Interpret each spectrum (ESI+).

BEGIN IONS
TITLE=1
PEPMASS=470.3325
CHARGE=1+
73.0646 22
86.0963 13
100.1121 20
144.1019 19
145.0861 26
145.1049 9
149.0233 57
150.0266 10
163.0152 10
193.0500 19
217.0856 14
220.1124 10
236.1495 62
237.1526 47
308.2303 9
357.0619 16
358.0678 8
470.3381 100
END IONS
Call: Tentative composition C22H48NO9+. A better scan would help confirm this. Confidence 0.88. tR 14.1 min.
Peak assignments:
73.0646 = C4H9O+
145.0861 = C7H13O3+
149.0233 = C8H5O3+
193.0500 = C10H9O4+
217.0856 = C13H13O3+
236.1495 = C10H22NO5+

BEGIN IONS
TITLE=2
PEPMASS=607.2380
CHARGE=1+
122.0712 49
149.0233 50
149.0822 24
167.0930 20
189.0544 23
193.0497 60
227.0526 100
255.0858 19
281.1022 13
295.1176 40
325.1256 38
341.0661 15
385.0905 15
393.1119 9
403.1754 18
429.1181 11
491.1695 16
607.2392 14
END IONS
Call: Tentative composition C28H40NaO13+. A better scan would help confirm this. Confidence 0.60. tR 14.2 min.
Peak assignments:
149.0233 = C8H5O3+
189.0544 = C11H9O3+
193.0497 = C10H9O4+
227.0526 = C8H12NaO6+
255.0858 = C12H15O6+
281.1022 = C14H17O6+
295.1176 = C15H19O6+
325.1256 = C14H22NaO7+
385.0905 = C18H18NaO8+
403.1754 = C22H27O7+
607.2392 = precursor

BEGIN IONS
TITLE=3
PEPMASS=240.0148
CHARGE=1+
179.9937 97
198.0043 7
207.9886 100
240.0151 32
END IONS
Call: [M+H]+ of C10H9NO2S2, probably methyl 2-(1,3-benzothiazol-2-ylsulfanyl)acetate, COC(=O)CSc1nc2ccccc2s1. Class: Benzothiazoles. Confidence 0.80. tR 14.2 min.
Peak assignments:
179.9937 = C8H6NS2+ (piece *CSc1nc2ccccc2s1)
198.0043 = C8H8NOS2+ (C2H2O lost)
207.9886 = C9H6NOS2+ (CH4O lost)
240.0151 = precursor
Possible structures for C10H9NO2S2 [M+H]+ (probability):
80% methyl 2-(1,3-benzothiazol-2-ylsulfanyl)acetate, COC(=O)CSc1nc2ccccc2s1
20% something else

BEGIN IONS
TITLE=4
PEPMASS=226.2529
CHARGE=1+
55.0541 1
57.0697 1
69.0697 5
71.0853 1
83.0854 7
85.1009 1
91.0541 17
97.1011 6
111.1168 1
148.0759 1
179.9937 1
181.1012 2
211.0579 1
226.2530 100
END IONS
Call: The ion is C15H32N+. Confidence 1.00. tR 14.3 min.
Peak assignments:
55.0541 = C4H7+
57.0697 = C4H9+
69.0697 = C5H9+
71.0853 = C5H11+
83.0854 = C6H11+
85.1009 = C6H13+
97.1011 = C7H13+
111.1168 = C8H15+
226.2530 = precursor

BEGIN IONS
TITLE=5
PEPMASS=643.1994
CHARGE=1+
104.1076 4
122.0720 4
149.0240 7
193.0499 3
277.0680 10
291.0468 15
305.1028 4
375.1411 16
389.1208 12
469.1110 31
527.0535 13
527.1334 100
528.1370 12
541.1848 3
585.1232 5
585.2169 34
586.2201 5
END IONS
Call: The ion is C30H36NaO14+. A better scan would help confirm this. tR 14.3 min.

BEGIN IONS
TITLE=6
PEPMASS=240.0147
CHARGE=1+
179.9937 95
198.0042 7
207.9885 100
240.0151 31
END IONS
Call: [M+H]+ of C10H9NO2S2, probably methyl 2-(1,3-benzothiazol-2-ylsulfanyl)acetate, COC(=O)CSc1nc2ccccc2s1. Class: Benzothiazoles. Confidence 0.80. tR 14.4 min.
Peak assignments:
179.9937 = C8H6NS2+ (piece *CSc1nc2ccccc2s1)
198.0042 = C8H8NOS2+ (C2H2O lost)
207.9885 = C9H6NOS2+ (CH4O lost)
240.0151 = precursor
Possible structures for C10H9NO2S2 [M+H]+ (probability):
80% methyl 2-(1,3-benzothiazol-2-ylsulfanyl)acetate, COC(=O)CSc1nc2ccccc2s1
20% something else

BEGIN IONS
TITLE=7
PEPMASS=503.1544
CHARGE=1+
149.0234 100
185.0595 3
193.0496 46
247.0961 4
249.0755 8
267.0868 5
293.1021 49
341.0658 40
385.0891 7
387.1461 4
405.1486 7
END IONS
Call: Ion C25H27O11+, likely [M+H]+ of C25H26O11; structure open. Confidence 0.85. tR 14.4 min.
Peak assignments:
149.0234 = C8H5O3+
193.0496 = C10H9O4+
249.0755 = C13H13O5+
267.0868 = C13H15O6+
293.1021 = C15H17O6+
341.0658 = C18H13O7+

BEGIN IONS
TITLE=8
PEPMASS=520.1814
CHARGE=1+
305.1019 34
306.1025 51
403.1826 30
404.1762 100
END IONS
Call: Tentative composition C25H30NO11+. This ion alone may not settle the call. tR 14.4 min.

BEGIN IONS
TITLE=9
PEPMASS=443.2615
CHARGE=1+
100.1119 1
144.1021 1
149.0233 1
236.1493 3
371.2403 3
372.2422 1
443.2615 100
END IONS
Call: Low-mass fragments fit 144.1021 C7H14NO2+, 100.1119 C6H14N+. No formula scored well. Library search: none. tR 14.5 min.

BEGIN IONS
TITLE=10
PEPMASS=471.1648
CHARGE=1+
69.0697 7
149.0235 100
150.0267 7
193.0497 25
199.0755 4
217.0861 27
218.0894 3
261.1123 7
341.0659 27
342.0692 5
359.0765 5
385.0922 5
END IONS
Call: Tentative composition C25H27O9+. This ion alone may not settle the call. Confidence 0.84. tR 14.5 min.
Peak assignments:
69.0697 = C5H9+
149.0235 = C8H5O3+
193.0497 = C10H9O4+
199.0755 = C13H11O2+
217.0861 = C13H13O3+
261.1123 = C15H17O4+
341.0659 = C18H13O7+
359.0765 = C18H15O8+
385.0922 = C20H17O8+ (C5H10O lost)

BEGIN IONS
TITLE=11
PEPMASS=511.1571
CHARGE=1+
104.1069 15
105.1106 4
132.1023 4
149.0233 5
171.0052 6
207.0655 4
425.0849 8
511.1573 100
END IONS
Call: The ion is C25H28NaO10+. A better scan would help confirm this. tR 14.5 min.

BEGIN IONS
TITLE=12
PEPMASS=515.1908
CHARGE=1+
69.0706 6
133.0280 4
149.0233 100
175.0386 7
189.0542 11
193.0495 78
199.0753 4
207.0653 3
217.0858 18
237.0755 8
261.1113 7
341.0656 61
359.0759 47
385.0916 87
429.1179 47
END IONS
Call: Tentative composition C27H31O10+. Confidence 0.55. tR 14.6 min.
Peak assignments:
69.0706 = C5H9+
149.0233 = C8H5O3+
175.0386 = C10H7O3+
189.0542 = C11H9O3+
193.0495 = C10H9O4+
199.0753 = C13H11O2+
217.0858 = C13H13O3+
237.0755 = C12H13O5+
261.1113 = C15H17O4+
341.0656 = C18H13O7+
359.0759 = C18H15O8+
385.0916 = C20H17O8+
429.1179 = C22H21O9+ (C5H10O lost)

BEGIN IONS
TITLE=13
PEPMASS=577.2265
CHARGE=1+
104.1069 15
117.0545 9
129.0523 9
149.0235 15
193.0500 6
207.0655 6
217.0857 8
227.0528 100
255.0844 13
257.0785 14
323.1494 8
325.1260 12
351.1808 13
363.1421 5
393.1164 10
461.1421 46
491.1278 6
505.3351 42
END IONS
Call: Ion C27H38NaO12+, likely [M+Na]+ of C27H38O12; structure open. A better scan would help confirm this. Confidence 0.84. tR 14.6 min.
Peak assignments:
117.0545 = C5H9O3+
129.0523 = C4H10NaO3+
149.0235 = C8H5O3+
193.0500 = C10H9O4+
207.0655 = C11H11O4+
217.0857 = C13H13O3+
227.0528 = C8H12NaO6+
255.0844 = C10H16NaO6+
257.0785 = C13H14NaO4+
323.1494 = C17H23O6+
325.1260 = C14H22NaO7+
351.1808 = C19H27O6+
363.1421 = C17H24NaO7+
393.1164 = C17H22NaO9+
461.1421 = C21H26NaO10+

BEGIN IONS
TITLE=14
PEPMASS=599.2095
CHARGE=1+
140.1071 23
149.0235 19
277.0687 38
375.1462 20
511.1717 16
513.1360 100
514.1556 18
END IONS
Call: Tentative composition C29H36NaO12+. A better scan would help confirm this. Confidence 0.79. tR 14.7 min.
Peak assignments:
149.0235 = C8H5O3+
277.0687 = C12H14NaO6+
513.1360 = C24H26NaO11+ (C5H10O lost)

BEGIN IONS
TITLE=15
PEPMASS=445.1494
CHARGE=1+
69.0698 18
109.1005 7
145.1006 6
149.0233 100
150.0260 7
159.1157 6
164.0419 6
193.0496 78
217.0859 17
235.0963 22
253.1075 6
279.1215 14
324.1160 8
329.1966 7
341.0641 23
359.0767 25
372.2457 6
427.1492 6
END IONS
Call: Ion C23H25O9+, likely [M+H]+ of C23H24O9; structure open. Confidence 0.85. tR 14.8 min.
Peak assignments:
69.0698 = C5H9+
109.1005 = C8H13+
145.1006 = C11H13+
149.0233 = C8H5O3+
193.0496 = C10H9O4+
217.0859 = C13H13O3+
235.0963 = C13H15O4+
253.1075 = C13H17O5+
359.0767 = C18H15O8+ (C5H10O lost)

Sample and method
Source given for the study: environmental samples
Instrument: Q Exactive
Preparation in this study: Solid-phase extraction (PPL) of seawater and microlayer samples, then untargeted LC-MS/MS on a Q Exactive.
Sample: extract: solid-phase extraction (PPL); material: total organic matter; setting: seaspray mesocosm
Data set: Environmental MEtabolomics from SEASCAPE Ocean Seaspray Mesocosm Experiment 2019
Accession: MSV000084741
